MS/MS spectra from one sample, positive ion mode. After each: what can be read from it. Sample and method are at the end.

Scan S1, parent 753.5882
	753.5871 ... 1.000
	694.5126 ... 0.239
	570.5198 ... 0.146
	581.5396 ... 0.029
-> Ion C41H83N2NaO6P+, likely [M+Na]+ of C41H83N2O6P; structure open. Likely class: Sphingolipids. It comes off at 6.5 min.
Peak assignments: 753.5871: C41H83N2NaO6P+ (precursor) | 694.5126: C38H74NNaO6P+ (loss of C3H9N)

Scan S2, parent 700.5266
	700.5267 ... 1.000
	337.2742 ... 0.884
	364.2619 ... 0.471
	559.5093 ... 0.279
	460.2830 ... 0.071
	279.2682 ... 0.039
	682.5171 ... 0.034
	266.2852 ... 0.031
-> Tentatively the lipid PE O-34:3 (C39H74NO7P, [M+H]+). It comes off at 6.7 min.
Peak assignments: 700.5267: C39H75NO7P+ (precursor) | 559.5093: C37H67O3+ | 460.2830: C23H43NO6P+ | 337.2742: C21H37O3+ | 279.2682: C19H35O+

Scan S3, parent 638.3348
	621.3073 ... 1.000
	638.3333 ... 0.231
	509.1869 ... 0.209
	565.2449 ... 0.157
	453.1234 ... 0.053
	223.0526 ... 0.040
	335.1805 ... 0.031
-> Ion formula probably C33H54NO7P2+. It comes off at 7.0 min.
Peak assignments: 638.3333: C33H54NO7P2+ (precursor) | 621.3073: C33H51O7P2+ (loss of NH3) | 565.2449: C29H43O7P2+ (loss of C4H11N) | 509.1869: C25H35O7P2+ | 453.1234: C21H27O7P2+ | 223.0526: C11H12O3P+
Ranked candidates for C33H50O7P2 [M+NH4]+: 39% CC(C)(C)c1ccc(OP2OCC3(CO2)COP(=O)(Oc2ccc(C(C)(C)C)cc2C(C)(C)C)OC3)c(C(C)(C)C)c1 | 61% something else

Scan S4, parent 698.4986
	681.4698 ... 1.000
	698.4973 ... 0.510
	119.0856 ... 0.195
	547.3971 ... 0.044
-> Ion formula probably C42H68NO7+. It comes off at 6.1 min.
Peak assignments: 698.4973: C42H68NO7+ (precursor) | 681.4698: C42H65O7+ (loss of NH3) | 547.3971: C33H55O6+ | 119.0856: C9H11+
Ranked candidates for C42H64O7 [M+NH4]+: 14% CCCCCCCCCCCCCCCCCC(=O)OCC(O)C1OC(c2ccc(C)c(C)c2)OC2COC(c3ccc(C)c(C)c3)OC21 | 86% something else

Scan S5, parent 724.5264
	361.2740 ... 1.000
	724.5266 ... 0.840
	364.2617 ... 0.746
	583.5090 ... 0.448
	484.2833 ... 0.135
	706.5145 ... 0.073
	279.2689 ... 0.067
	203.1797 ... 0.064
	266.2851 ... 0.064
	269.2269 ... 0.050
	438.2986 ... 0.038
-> Tentatively the lipid PE O-36:5 (C41H74NO7P, [M+H]+). It comes off at 6.6 min.
Peak assignments: 724.5266: C41H75NO7P+ (precursor) | 706.5145: C41H73NO6P+ (loss of H2O) | 583.5090: C39H67O3+ | 484.2833: C25H43NO6P+ | 361.2740: C23H37O3+ | 279.2689: C19H35O+ | 269.2269: C20H29+ | 266.2851: C18H36N+ | 203.1797: C15H23+

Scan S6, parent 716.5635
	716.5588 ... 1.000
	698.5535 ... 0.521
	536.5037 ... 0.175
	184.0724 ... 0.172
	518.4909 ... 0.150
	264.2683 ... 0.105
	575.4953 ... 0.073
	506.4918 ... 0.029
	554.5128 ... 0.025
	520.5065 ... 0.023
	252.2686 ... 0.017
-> Neutral losses: H2O to 698.5535, C6H12O6 to 536.5037. No confident formula. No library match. It comes off at 5.9 min.

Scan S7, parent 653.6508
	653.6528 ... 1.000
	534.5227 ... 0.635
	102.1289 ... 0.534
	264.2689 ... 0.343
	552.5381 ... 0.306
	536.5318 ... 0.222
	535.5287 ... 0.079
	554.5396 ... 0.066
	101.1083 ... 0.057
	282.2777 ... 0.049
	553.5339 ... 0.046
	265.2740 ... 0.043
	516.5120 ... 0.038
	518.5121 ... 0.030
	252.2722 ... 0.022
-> By mass alone: 102.1289 C6H16N+, 101.1083 C5H13N2+. No confident formula. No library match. It comes off at 7.1 min.

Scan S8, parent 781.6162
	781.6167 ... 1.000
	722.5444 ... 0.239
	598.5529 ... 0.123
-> Ion C43H87N2NaO6P+, likely [M+Na]+ of C43H87N2O6P; structure open. Likely class: Sphingolipids. It comes off at 7.1 min.
Peak assignments: 781.6167: C43H87N2NaO6P+ (precursor) | 722.5444: C40H78NNaO6P+ (loss of C3H9N)

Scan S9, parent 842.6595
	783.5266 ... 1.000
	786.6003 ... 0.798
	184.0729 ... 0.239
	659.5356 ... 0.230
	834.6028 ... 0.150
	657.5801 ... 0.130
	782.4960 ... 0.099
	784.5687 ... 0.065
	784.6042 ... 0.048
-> Ion formula probably C48H93NO8P+. Likely class: Glycerophospholipids. It comes off at 7.0 min.
Peak assignments: 786.6003: C44H85NO8P+ (loss of C4H8) | 659.5356: C38H76O6P+ | 657.5801: C43H77O4+ | 184.0729: C5H15NO4P+

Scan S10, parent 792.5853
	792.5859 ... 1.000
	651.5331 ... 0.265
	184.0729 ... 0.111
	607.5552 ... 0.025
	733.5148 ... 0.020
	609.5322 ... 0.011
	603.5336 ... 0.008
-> Tentatively the lipid PC O-38:6 (C46H82NO7P, [M+H]+). It comes off at 6.7 min.
Peak assignments: 792.5859: C46H83NO7P+ (precursor) | 733.5148: C43H74O7P+ (loss of C3H9N) | 184.0729: C5H15NO4P+

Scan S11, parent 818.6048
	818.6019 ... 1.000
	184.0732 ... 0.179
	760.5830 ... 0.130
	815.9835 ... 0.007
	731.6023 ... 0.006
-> Ion C48H85NO7P+, likely [M+H]+ of C48H84NO7P; structure open. It comes off at 6.5 min.
Peak assignments: 818.6019: C48H85NO7P+ (precursor) | 184.0732: C5H15NO4P+

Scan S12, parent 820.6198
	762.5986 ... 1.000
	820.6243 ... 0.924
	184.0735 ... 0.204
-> Ion formula probably C48H87NO7P+. This scan alone may not settle the call. It comes off at 7.0 min.

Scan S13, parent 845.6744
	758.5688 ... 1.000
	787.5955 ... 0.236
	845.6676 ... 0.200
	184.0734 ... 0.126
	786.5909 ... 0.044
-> Ion formula probably C47H94N2O8P+. It comes off at 6.3 min.
Peak assignments: 845.6676: C47H94N2O8P+ (precursor) | 787.5955: C43H84N2O8P+ (loss of C4H10) | 758.5688: C42H81NO8P+ (loss of C5H13N) | 184.0734: C5H15NO4P+

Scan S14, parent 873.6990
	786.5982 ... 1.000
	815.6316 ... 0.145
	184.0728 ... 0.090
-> Ion C49H98N2O8P+, likely [M+NH4]+ of C49H94NO8P; structure open. Likely class: Glycerophospholipids. It comes off at 6.9 min.
Peak assignments: 815.6316: C45H88N2O8P+ (loss of C4H10) | 786.5982: C44H85NO8P+ (loss of C5H13N) | 184.0728: C5H15NO4P+

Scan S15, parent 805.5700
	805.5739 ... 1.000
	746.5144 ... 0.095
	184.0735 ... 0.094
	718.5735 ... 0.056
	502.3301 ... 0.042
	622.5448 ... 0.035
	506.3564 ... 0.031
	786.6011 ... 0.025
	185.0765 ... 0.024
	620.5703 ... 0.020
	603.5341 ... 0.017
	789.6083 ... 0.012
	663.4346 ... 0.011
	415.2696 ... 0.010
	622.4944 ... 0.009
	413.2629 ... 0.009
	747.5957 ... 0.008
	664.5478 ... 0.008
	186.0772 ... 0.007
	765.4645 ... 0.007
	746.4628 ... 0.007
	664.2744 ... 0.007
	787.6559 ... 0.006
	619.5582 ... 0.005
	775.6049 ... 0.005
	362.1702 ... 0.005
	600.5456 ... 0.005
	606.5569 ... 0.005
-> Ion formula probably C42H82N2O10P+. Another ion of the same compound would help confirm this. It comes off at 6.8 min.
Peak assignments: 805.5739: C42H82N2O10P+ (precursor) | 746.5144: C40H75O10P+• | 718.5735: C40H81NO7P+ (loss of C2HNO3) | 663.4346: C33H64N2O9P+ | 622.4944: C37H69NO4P+ | 606.5569: C35H77NO4P+ | 600.5456: C36H75NO3P+ | 502.3301: C26H49NO6P+ | 415.2696: C22H39O7+ | 184.0735: C5H15NO4P+

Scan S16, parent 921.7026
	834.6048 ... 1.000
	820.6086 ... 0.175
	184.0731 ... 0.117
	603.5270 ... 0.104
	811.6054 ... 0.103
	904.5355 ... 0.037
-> Ion formula probably C53H98N2O8P+. It comes off at 6.7 min.
Peak assignments: 834.6048: C48H85NO8P+ (loss of C5H13N) | 811.6054: C50H84O6P+ | 184.0731: C5H15NO4P+

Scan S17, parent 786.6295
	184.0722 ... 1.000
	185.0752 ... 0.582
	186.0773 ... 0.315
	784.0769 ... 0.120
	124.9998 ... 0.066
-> Ion formula probably C45H87NO7P+. The selected precursor is its M+2 isotope peak. It comes off at 6.3 min.

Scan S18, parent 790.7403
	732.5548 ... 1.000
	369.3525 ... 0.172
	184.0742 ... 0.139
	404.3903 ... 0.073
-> Ion formula probably C54H96NO2+. Much of the strong signal is not assigned to this ion. It comes off at 6.0 min.

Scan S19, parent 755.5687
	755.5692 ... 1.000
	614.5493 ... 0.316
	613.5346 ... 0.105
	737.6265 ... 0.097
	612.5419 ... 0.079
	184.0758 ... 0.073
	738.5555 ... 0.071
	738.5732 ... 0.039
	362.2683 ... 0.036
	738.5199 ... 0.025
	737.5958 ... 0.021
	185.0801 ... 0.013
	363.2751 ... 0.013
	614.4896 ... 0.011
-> Ion formula probably C42H80N2O7P+. Another ion of the same compound would help confirm this. It comes off at 6.8 min.
Peak assignments: 755.5692: C42H80N2O7P+ (precursor) | 614.5493: C40H72NO3+ | 362.2683: C22H36NO3+ | 184.0758: C12H10NO+

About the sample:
Sample origin: Homo sapiens
Material: plasma
Treatment: rest
Method: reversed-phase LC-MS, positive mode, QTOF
Clinical group: healthy control
Project: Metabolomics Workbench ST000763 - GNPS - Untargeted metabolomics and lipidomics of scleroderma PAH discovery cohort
